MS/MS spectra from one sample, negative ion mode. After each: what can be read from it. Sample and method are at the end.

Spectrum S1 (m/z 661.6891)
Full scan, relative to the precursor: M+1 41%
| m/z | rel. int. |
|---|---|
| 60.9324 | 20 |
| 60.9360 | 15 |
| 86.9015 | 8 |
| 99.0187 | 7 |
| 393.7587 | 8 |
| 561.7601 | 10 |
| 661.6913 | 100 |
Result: Likely inorganic or metal-containing ion. Estimated probability 0.65. Elutes at 14.2 min.

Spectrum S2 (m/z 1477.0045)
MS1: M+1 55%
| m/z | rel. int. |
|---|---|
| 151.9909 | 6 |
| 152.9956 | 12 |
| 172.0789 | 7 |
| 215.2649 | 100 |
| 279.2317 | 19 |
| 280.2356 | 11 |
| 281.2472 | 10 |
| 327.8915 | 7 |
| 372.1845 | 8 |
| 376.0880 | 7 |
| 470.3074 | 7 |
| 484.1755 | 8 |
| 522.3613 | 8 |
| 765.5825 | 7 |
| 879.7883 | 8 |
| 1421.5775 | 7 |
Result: Ion formula probably C83H145O17P2-. The selected precursor is its M+1 isotope peak. Elutes at 14.9 min.

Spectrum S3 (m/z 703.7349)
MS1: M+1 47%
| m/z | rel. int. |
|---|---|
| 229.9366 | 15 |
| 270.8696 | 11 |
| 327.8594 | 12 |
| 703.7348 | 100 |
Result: Ion formula probably C48H95O2-. Elutes at 14.9 min.

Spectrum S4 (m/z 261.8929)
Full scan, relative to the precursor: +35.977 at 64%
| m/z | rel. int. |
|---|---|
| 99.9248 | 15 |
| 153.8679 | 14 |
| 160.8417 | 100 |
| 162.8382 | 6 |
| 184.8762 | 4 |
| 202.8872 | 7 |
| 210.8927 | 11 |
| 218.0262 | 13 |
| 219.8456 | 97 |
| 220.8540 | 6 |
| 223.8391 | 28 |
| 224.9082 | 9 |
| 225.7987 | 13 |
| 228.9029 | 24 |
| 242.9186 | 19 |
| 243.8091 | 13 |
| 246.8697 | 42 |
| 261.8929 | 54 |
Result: Likely inorganic or metal-containing ion. Estimated probability 0.80. Elutes at 15.1 min.

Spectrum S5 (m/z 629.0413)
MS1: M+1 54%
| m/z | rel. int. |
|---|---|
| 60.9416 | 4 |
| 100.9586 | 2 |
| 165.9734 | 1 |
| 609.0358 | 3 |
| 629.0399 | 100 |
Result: Likely inorganic or metal-containing ion. Estimated probability 0.65. Elutes at 16.7 min.

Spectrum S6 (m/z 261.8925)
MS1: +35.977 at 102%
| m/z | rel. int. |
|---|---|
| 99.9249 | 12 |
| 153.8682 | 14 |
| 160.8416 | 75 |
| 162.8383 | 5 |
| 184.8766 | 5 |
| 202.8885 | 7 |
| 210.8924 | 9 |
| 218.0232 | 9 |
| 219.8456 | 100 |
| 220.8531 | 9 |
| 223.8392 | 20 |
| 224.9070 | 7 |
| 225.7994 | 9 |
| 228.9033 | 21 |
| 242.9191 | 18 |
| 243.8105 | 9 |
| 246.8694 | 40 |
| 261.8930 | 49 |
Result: Likely inorganic or metal-containing ion. Estimated probability 0.80. Elutes at 16.7 min.

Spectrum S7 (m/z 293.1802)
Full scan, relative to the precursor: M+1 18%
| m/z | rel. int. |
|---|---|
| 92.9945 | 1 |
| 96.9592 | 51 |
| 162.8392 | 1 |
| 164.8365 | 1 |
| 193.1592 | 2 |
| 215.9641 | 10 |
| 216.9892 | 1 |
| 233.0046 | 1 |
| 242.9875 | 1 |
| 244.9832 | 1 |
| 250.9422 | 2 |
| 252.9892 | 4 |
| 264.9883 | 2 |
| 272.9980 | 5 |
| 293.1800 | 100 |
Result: C14H29O4S-; most likely C14H30O4S as [M-H]-. No structure assigned. Elutes at 17.3 min.

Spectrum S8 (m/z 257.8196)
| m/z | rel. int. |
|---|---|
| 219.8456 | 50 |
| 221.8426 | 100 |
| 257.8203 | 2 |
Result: Likely inorganic or metal-containing ion. Estimated probability 0.80. Elutes at 18.3 min.

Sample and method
Sample origin: Danio rerio
Instrument: Thermo Q Exactive HF-X Orbitrap
Run details: time: 4 weeks; genotype: tango2 mutant; method: reversed phase C18, positive/negative switching, lipidomics; material: muscle; chromatography: Reversed phase; ACQUITY UPLC BEH C18 (100 x 2.1mm,1.7um)
Data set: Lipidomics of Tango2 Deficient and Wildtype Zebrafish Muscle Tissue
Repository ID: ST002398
